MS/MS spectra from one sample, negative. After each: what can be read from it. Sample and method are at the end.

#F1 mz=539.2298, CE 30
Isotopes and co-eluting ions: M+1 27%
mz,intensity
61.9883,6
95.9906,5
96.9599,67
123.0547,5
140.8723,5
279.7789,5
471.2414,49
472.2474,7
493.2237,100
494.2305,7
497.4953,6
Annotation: Tentative composition C25H40NaO9S-. This ion alone may not settle the call. Estimated probability 0.50. It comes off at 718 s.
Peak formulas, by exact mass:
m/z 493.2237 C24H38NaO7S- (loss of CH2O2)
m/z 96.9599 HO4S-

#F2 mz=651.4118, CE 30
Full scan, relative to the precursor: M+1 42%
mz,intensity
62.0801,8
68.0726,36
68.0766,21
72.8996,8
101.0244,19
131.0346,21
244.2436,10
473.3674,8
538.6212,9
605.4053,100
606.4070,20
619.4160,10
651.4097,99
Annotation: Precursor loses CH2O2 to 605.4053. It comes off at 727 s.

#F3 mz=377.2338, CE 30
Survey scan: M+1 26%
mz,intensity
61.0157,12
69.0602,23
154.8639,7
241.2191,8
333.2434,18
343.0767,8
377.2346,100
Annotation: Tentative composition C22H33O5-. It comes off at 737 s.

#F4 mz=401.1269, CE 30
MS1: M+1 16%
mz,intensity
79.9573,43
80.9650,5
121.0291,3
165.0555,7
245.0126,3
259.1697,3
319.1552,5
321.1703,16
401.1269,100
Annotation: Precursor loses SO3 to 321.1703. Formula candidates: C18H25O8S-, score 0.38. It comes off at 708 s.

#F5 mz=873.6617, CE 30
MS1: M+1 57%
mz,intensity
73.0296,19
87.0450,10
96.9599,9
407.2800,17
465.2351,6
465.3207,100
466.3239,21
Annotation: Unknown. It comes off at 734 s.

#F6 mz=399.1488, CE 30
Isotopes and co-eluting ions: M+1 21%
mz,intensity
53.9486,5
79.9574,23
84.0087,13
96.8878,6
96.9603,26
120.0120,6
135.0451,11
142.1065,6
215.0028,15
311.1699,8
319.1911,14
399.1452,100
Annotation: Precursor loses SO3 to 319.1911. It comes off at 712 s.

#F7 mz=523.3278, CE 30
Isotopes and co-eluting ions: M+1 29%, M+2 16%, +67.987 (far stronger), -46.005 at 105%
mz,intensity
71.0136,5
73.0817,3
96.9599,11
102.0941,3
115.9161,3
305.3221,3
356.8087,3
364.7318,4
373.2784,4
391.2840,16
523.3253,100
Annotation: Tentative composition C29H47O8-. It comes off at 743 s.

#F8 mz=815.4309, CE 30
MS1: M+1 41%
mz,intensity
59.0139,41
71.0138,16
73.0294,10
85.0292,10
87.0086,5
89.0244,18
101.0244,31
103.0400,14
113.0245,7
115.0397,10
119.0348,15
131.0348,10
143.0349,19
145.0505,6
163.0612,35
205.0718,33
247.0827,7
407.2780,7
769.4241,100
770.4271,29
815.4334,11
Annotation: Precursor loses CH2O2 to 769.4241. It comes off at 712 s.

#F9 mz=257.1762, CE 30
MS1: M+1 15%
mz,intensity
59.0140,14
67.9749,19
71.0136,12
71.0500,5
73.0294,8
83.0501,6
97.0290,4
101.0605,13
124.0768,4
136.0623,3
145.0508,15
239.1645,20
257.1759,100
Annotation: Tentatively the lipid FA 14:1;O2 (C14H26O4, [M-H]-). Estimated probability 0.57. It comes off at 704 s.
Peak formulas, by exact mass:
m/z 257.1759 C14H25O4- (precursor)
m/z 239.1645 C14H23O3- (loss of H2O)
m/z 145.0508 C6H9O4-
m/z 101.0605 C5H9O2-
m/z 97.0290 C5H5O2-
m/z 83.0501 C5H7O-
m/z 73.0294 C3H5O2-
m/z 71.0500 C4H7O-
m/z 71.0136 C3H3O2-
m/z 59.0140 C2H3O2-

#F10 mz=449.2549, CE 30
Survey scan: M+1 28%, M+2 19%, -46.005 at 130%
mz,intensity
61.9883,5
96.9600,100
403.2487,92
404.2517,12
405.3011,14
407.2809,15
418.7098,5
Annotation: Ion formula C25H37O7-; adduct and structure open. This ion alone may not settle the call. It comes off at 713 s.

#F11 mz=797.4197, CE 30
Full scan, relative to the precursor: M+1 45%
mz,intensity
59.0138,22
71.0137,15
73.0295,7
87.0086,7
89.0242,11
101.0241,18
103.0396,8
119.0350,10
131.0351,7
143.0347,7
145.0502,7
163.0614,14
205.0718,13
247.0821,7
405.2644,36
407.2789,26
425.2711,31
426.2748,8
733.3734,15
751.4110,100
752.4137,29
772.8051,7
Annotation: Precursor loses CH2O2 to 751.4110. It comes off at 732 s.

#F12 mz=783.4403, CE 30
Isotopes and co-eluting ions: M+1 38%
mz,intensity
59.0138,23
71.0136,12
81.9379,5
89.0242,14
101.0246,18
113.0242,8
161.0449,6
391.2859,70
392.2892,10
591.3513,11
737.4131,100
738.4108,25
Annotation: Unassigned. It comes off at 741 s.

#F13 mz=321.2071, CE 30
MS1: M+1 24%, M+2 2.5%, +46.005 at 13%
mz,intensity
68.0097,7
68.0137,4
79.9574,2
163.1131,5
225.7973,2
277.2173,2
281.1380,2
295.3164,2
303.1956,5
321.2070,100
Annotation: Tentative composition C19H29O4-. It comes off at 721 s.

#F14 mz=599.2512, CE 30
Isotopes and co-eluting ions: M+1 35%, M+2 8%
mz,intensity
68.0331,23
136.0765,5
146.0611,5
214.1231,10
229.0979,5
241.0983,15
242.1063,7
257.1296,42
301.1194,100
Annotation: Formula candidates: C33H35N4O7-, score 0.15. It comes off at 714 s.

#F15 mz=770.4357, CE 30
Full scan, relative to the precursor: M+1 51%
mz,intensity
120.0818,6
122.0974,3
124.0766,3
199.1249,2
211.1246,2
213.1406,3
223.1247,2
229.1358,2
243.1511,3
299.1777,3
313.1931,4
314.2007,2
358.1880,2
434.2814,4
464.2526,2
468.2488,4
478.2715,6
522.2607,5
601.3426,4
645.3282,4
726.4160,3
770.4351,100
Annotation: Unknown. It comes off at 718 s.

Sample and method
Instrument: Thermo Scientific Q Exactive Plus
MassIVE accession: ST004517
